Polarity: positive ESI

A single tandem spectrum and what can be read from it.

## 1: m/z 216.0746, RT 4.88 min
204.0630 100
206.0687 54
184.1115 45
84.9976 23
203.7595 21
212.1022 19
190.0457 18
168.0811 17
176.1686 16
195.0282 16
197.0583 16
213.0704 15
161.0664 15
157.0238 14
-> Unknown.
